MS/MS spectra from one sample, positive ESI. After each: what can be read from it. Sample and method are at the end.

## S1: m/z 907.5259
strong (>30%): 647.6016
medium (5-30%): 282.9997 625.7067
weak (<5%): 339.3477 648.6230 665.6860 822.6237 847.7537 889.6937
Composition C47H81NaO13P+; not identified further. A better scan would help confirm this. Retention time: 45.9 min.

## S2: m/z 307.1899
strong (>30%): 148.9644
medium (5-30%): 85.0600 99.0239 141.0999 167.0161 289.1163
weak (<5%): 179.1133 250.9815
Ion formula probably C18H27O4+. A better scan would help confirm this. Some main peaks are unassigned, so the spectrum may be mixed. Retention time: 46.0 min.

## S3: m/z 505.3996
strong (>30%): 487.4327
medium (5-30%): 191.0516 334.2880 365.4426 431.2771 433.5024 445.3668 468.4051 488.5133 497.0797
Ion formula probably C30H53N2O4+. A better scan would help confirm this. Retention time: 45.5 min.

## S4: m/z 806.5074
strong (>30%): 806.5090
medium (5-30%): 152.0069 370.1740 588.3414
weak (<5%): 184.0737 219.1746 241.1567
Tentatively CC(C)Cc1cc(Cn2c(=O)n(Cc3cc(CC(C)C)c(O)c(C(C)(C)C)c3)c(=O)n(Cc3cc(CC(C)C)c(O)c(C(C)(C)C)c3)c2=O)cc(C(C)(C)C)c1O or a related isomer (C48H69N3O6, [M+Na]+). Likely class: Benzene and substituted derivatives. Estimated probability 0.51. Retention time: 45.5 min.
Peak formulas, by exact mass: 152.0069 C3H3N3NaO3+; 184.0737 C10H11NNaO+; 219.1746 C15H23O+; 241.1567 C15H22NaO+; 370.1740 C18H25N3NaO4+; 806.5090 C48H69N3NaO6+ precursor
Possible structures for C48H69N3O6 [M+Na]+ (probability): 0.30 Irganox 3114, CC(C)(C)c1cc(Cn2c(=O)n(Cc3cc(C(C)(C)C)c(O)c(C(C)(C)C)c3)c(=O)n(Cc3cc(C(C)(C)C)c(O)c(C(C)(C)C)c3)c2=O)cc(C(C)(C)C)c1O; 0.03 CC(C)Cc1cc(Cn2c(=O)n(Cc3cc(CC(C)C)c(O)c(C(C)(C)C)c3)c(=O)n(Cc3cc(CC(C)C)c(O)c(C(C)(C)C)c3)c2=O)cc(C(C)(C)C)c1O; 0.67 something else

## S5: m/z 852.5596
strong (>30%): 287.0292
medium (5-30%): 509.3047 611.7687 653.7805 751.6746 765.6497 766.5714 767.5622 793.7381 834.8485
Ion formula probably C43H83NO13P+. This ion alone may not settle the call. Retention time: 43.7 min.

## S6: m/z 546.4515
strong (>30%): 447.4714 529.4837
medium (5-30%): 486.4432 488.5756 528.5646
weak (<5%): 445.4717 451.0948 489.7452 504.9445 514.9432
Ion formula probably C34H60NO4+. A better scan would help confirm this. Some main peaks are unassigned, so the spectrum may be mixed. Retention time: 45.3 min.

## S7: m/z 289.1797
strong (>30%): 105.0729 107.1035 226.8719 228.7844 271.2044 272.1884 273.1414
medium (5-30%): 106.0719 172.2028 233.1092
Composition C18H25O3+; not identified further. A better scan would help confirm this. Some main peaks are unassigned, so the spectrum may be mixed. Retention time: 46.4 min.

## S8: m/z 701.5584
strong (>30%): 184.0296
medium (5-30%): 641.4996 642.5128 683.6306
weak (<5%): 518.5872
Ion formula probably C39H78N2O6P+. Retention time: 46.0 min.

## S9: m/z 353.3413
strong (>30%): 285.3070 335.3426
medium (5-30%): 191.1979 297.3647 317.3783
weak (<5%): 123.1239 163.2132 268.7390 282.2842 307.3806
Composition C23H45O2+; not identified further. A better scan would help confirm this. Some main peaks are unassigned, so the spectrum may be mixed. Retention time: 43.6 min.

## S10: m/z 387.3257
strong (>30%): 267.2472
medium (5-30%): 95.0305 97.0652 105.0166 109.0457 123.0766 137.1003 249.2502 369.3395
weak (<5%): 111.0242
Composition C26H43O2+; not identified further. A better scan would help confirm this. Some main peaks are unassigned, so the spectrum may be mixed. Retention time: 44.0 min.

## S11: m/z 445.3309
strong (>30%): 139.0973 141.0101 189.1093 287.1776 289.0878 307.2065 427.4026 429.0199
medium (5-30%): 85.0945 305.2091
Ion formula probably C28H45O4+. A better scan would help confirm this. Some main peaks are unassigned, so the spectrum may be mixed. Retention time: 43.6 min.

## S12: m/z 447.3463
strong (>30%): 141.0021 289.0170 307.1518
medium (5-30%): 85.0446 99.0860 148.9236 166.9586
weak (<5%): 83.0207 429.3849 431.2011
Ion formula probably C28H47O4+. A better scan would help confirm this. Some main peaks are unassigned, so the spectrum may be mixed. Retention time: 44.1 min.

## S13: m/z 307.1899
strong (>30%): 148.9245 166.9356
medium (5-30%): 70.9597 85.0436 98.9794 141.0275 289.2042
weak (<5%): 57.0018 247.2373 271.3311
Composition C18H27O4+; not identified further. A better scan would help confirm this. Some main peaks are unassigned, so the spectrum may be mixed. Retention time: 44.9 min.

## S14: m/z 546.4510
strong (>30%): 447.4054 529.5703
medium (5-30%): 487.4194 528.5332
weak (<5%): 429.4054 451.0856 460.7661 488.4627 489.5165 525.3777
Ion formula probably C34H60NO4+. A better scan would help confirm this. Retention time: 46.3 min.

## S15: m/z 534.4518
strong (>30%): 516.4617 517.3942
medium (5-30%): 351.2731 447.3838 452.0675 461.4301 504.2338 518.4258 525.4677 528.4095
Ion formula probably C33H60NO4+. A better scan would help confirm this. Some main peaks are unassigned, so the spectrum may be mixed. Retention time: 45.8 min.

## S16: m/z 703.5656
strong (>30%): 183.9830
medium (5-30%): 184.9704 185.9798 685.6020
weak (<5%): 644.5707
Ion formula probably C39H78N2O6P+. What was isolated is the M+2 isotope of that ion. Retention time: 46.1 min.

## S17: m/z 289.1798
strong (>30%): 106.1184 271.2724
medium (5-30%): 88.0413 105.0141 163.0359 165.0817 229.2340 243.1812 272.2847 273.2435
Ion formula probably C18H25O3+. A better scan would help confirm this. Some main peaks are unassigned, so the spectrum may be mixed. Retention time: 45.4 min.

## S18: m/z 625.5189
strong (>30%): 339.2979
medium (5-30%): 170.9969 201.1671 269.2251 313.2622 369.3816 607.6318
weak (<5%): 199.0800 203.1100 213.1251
Ion formula probably C41H69O4+. A better scan would help confirm this. Some main peaks are unassigned, so the spectrum may be mixed. Retention time: 44.7 min.

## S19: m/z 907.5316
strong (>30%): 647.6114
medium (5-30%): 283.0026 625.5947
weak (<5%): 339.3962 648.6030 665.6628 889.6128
Probably PI 38:5, C47H81O13P, as [M+Na]+. This ion alone may not settle the call. Estimated probability 0.87. Retention time: 44.9 min.
Peak formulas, by exact mass: 625.5947 C43H77O2+

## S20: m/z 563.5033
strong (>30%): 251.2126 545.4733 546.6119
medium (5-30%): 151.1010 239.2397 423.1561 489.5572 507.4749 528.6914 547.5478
Composition C36H67O4+; not identified further. A better scan would help confirm this. Retention time: 46.4 min.

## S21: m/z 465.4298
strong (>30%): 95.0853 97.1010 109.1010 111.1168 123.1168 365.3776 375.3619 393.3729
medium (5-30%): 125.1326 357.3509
Ion formula probably C30H57O3+. Estimated probability 0.58. Retention time: 44.8 min.
Peak formulas, by exact mass: 95.0853 C7H11+; 97.1010 C7H13+; 109.1010 C8H13+; 111.1168 C8H15+; 123.1168 C9H15+; 125.1326 C9H17+; 365.3776 C25H49O+; 375.3619 C26H47O+ (loss of C4H10O2); 393.3729 C26H49O2+ (loss of C4H8O)

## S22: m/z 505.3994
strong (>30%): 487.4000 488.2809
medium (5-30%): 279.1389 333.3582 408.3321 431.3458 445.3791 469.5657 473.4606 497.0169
Ion formula probably C30H53N2O4+. A better scan would help confirm this. Retention time: 44.5 min.

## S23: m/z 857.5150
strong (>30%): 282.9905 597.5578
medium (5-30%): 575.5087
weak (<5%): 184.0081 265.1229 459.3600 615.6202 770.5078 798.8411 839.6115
Ion formula probably C43H79NaO13P+. A better scan would help confirm this. Retention time: 44.4 min.

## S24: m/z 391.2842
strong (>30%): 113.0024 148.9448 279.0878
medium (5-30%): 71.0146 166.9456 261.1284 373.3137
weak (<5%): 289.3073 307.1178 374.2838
Ion formula probably C24H39O4+. A better scan would help confirm this. Some main peaks are unassigned, so the spectrum may be mixed. Retention time: 43.8 min.

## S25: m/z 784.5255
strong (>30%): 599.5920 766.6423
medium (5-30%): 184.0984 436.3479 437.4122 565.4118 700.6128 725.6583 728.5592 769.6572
Ion formula probably C48H70N3O6+. This ion alone may not settle the call. Some main peaks are unassigned, so the spectrum may be mixed. Retention time: 45.6 min.

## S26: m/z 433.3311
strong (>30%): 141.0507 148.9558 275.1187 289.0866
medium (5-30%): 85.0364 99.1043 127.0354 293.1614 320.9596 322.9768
Ion formula probably C27H45O4+. A better scan would help confirm this. Some main peaks are unassigned, so the spectrum may be mixed. Retention time: 45.2 min.

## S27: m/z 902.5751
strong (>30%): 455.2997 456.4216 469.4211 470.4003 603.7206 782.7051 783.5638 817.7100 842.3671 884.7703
Ion formula probably C47H85NO13P+. Retention time: 45.8 min.

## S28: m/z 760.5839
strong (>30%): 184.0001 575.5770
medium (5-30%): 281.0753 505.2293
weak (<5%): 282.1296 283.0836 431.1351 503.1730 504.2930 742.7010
Probably PC 34:1, C42H82NO8P, as [M+H]+. Estimated probability 0.71. Retention time: 45.4 min.
Peak formulas, by exact mass: 184.0001 C3H7NO6P+; 575.5770 C39H75O2+

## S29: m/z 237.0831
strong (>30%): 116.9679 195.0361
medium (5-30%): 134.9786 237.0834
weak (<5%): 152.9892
Likely calcium adduct ion: CaC8H21O3S+. Estimated probability 0.93. Retention time: 45.1 min.

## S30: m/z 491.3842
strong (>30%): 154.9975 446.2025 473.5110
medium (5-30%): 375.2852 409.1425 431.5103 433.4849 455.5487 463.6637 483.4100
Ion formula probably C29H51N2O4+. A better scan would help confirm this. Some main peaks are unassigned, so the spectrum may be mixed. Retention time: 43.8 min.

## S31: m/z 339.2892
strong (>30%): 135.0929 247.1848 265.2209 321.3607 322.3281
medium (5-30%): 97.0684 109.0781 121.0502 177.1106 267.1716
Composition C21H39O3+; not identified further. A better scan would help confirm this. Retention time: 43.9 min.

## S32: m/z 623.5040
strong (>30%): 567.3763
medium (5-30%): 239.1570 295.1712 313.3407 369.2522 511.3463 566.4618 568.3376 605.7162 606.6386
Ion formula probably C41H67O4+. A better scan would help confirm this. Some main peaks are unassigned, so the spectrum may be mixed. Retention time: 43.7 min.

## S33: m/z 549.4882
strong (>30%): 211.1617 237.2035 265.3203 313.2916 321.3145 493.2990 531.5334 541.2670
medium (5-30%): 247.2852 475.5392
Composition C35H65O4+; not identified further. A better scan would help confirm this. Retention time: 44.3 min.

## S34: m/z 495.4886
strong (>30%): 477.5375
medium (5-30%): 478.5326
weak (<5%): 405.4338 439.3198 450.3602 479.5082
Composition C31H63N2O2+; not identified further. A better scan would help confirm this. Some main peaks are unassigned, so the spectrum may be mixed. Retention time: 44.6 min.

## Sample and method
Sample origin: Homo sapiens
Mass spectrometer: LTQ Orbitrap Velos
Treatment: MERS-CoV delta16 mutant infection
Method: lipidomics, positive mode
Time: 18 hours
Material: Calu-3 2B4 cells
Study: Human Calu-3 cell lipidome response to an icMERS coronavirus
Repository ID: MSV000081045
